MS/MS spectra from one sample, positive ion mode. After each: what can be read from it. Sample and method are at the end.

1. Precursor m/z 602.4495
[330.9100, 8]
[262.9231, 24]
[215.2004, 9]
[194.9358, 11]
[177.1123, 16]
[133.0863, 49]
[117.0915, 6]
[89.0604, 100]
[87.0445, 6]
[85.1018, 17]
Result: Tentatively CCCCCCCCCOCCOCCOCCOCCOCCOCCOCCOCCOCCOCCO (C29H60O11, [M+NH4]+). Likely class: Organooxygen compounds. It comes off at 543 s.
Peak assignments: m/z 215.2004 C13H27O2+; m/z 177.1123 C8H17O4+; m/z 133.0863 C6H13O3+; m/z 117.0915 C6H13O2+; m/z 89.0604 C4H9O2+; m/z 87.0445 C4H7O2+; m/z 85.1018 C6H13+
Candidates for C29H60O11 [M+NH4]+, with the chance of each: CCCCCCCCCOCCOCCOCCOCCOCCOCCOCCOCCOCCOCCO: 0.57; other: 0.43

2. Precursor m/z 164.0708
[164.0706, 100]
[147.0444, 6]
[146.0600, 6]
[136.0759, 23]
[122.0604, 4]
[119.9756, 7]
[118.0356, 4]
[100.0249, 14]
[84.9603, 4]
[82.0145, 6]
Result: C9H10NO2+; most likely C9H9NO2 as [M+H]+. No structure assigned. It comes off at 852 s.

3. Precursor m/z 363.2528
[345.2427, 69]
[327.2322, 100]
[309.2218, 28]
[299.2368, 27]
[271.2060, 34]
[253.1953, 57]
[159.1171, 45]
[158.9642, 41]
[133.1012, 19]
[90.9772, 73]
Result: C22H35O4+; most likely C22H34O4 as [M+H]+. No structure assigned. Likely class: Steroids and steroid derivatives. It comes off at 378 s.
Peak assignments: m/z 345.2427 C22H33O3+ (loss of H2O); m/z 327.2322 C22H31O2+ (loss of 2 H2O); m/z 309.2218 C22H29O+ (loss of 3 H2O); m/z 299.2368 C21H31O+ (loss of CH2O2 + H2O); m/z 271.2060 C19H27O+ (loss of C3H8O3); m/z 253.1953 C19H25+ (loss of C3H10O4); m/z 159.1171 C12H15+; m/z 133.1012 C10H13+
Candidates, with the chance of each: Dinorhyocholic acid, CC(C(=O)O)C1CCC2C3C(O)C(O)C4CC(O)CCC4(C)C3CCC12C as [M+H-H2O]+: 0.12; CC1C(=O)OC2CC3C4CCC5CC(O)C(O)CC5(C)C4CCC3(C)C21 as [M+H]+: 0.09; CC(C(=O)O)C1CCC2C3CCC4CC(O)CCC4(C)C3C(=O)CC12C as [M+H]+: 0.08; Dinoravicholic acid, CC(C(=O)O)C1C(O)CC2C3C(O)CC4CC(O)CCC4(C)C3CCC21C as [M+H-H2O]+: 0.07; other: 0.64

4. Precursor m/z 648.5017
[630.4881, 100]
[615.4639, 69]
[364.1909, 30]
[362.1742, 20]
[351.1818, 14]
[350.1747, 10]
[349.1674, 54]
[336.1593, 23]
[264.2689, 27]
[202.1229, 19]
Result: Ion formula probably C42H66NO4+. It comes off at 698 s.
Peak assignments: m/z 630.4881 C42H64NO3+ (loss of H2O); m/z 615.4639 C41H61NO3+•; m/z 364.1909 C23H26NO3+; m/z 350.1747 C22H24NO3+; m/z 349.1674 C22H23NO3+•; m/z 336.1593 C21H22NO3+; m/z 264.2689 C18H34N+; m/z 202.1229 C13H16NO+

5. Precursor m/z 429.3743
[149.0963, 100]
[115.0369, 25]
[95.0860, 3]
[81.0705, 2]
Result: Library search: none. Candidate ion formulas, none certain: C29H49O2+ (77% of fragment height). It comes off at 590 s.

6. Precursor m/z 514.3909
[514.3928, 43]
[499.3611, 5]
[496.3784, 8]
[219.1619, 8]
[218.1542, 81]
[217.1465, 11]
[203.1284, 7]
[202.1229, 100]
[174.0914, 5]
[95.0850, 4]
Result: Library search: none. Candidate ion formulas, none certain: C32H52NO4+ (84% of fragment height). If C32H52NO4+: fragment formulas: 496.3784 C32H50NO3+, 218.1542 C14H20NO+, 202.1229 C13H16NO+, 174.0914 C11H12NO+. It comes off at 639 s.

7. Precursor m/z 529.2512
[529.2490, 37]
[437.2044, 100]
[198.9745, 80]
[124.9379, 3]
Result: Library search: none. Candidate ion formulas, none certain: C23H47O7P2S+ (96% of fragment height); C23H37N4O10+ (89% of fragment height). Top candidate: [M+H]+ of C23H46O7P2S. If C23H47O7P2S+: peaks explained: 437.2044 C20H39O4P2S+, 198.9745 C4H9O3P2S+. It comes off at 575 s.

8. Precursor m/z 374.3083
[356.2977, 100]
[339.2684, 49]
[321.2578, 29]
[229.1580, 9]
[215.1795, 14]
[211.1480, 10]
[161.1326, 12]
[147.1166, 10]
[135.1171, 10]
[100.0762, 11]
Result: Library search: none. No confident formula. Mass differences fit H2O to 356.2977. Small ions: 161.1326 C12H17+, 147.1166 C11H15+, 135.1171 C10H15+, 100.0762 C5H10NO+. It comes off at 479 s.

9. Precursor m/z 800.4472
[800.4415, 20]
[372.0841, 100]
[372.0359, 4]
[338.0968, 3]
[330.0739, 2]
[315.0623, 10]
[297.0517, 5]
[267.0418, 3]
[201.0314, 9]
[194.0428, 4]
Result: Ion formula probably C41H67N3NaO9S+. It comes off at 649 s.
Candidates for C41H67N3O9S [M+Na]+, with the chance of each: CC(=O)NC(CCC(=O)NC(CSCc1c(O)c(C)c(C)c2c1CCC(C)(CCCC(C)CCCC(C)CCCC(C)C)O2)C(=O)NCC(=O)O)C(=O)O (in silico): 0.14; other: 0.86

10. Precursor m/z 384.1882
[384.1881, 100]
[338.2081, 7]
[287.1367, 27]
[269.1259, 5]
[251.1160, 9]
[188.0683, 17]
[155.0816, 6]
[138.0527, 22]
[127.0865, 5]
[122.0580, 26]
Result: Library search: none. No confident formula. It comes off at 235 s.

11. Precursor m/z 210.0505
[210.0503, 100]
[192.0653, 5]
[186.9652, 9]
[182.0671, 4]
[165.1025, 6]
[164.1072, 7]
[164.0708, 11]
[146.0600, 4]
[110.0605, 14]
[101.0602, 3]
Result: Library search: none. No confident formula. Small ions: 110.0605 C6H8NO+. It comes off at 57 s.

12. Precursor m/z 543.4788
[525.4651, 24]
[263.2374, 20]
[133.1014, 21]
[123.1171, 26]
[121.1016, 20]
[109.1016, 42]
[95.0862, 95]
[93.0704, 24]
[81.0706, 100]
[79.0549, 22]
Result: Composition C36H63O3+; not identified further. It comes off at 682 s.
Peak assignments: m/z 263.2374 C18H31O+; m/z 133.1014 C10H13+; m/z 123.1171 C9H15+; m/z 121.1016 C9H13+; m/z 109.1016 C8H13+; m/z 95.0862 C7H11+; m/z 93.0704 C7H9+; m/z 81.0706 C6H9+; m/z 79.0549 C6H7+
Candidates, with the chance of each: CCCCCC=CCC=CCCCCCCCC(=O)OC(=O)CCCCCCCC=CCC=CCCCCC as [M+H]+: 0.06; CCCCCCC1C=CC(CCCCCCCC(=O)O)C(C=CCCCCCCCC(=O)O)C1CCCCCC as [M+H-H2O]+: 0.04; other: 0.90

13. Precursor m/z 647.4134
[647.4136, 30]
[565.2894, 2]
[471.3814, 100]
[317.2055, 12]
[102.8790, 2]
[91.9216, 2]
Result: Ion formula probably C35H60NaO9+. It comes off at 615 s.
Peak assignments: m/z 647.4136 C35H60NaO9+ (precursor); m/z 471.3814 C29H52NaO3+ (loss of C6H8O6)

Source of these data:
Source: Mus musculus
Instrument: Q Exactive
Preparation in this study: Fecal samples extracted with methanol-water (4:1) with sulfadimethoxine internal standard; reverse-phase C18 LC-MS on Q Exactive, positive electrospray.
Health: healthy
Material: feces
Treatment: normal chow diet (control)
Time: day 75
Extract: methanol-water (4:1)
Method: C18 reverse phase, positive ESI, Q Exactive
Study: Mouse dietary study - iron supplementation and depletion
